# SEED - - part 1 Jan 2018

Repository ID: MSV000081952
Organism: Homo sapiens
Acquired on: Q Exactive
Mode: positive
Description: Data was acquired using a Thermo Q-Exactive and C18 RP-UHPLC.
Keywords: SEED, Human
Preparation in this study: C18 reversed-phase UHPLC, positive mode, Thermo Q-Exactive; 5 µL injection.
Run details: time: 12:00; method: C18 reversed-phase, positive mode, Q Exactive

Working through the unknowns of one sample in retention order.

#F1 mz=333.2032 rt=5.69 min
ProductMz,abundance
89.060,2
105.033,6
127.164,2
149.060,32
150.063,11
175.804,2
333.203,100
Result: Ion C18H30NaO4+, likely [M+Na]+ of C18H30O4; structure open. This ion alone may not settle the call.
Peaks:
- 105.033: C7H5O+
- 149.060: C9H9O2+ loss of C9H21NaO2
- 333.203: C18H30NaO4+ precursor

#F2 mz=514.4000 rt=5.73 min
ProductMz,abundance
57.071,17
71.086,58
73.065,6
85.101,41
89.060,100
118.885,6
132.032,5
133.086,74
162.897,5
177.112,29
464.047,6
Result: Fragments with one fitting formula: 133.086 C6H13O3+, 89.060 C4H9O2+, 85.101 C6H13+, 73.065 C4H9O+, 71.086 C5H11+. Formula: undetermined. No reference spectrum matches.

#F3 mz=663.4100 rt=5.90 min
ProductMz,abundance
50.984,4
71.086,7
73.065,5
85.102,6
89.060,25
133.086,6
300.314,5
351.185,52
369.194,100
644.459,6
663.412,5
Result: Fragments with one fitting formula: 133.086 C6H13O3+, 89.060 C4H9O2+, 85.102 C6H13+, 71.086 C5H11+. Formula: undetermined. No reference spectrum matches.
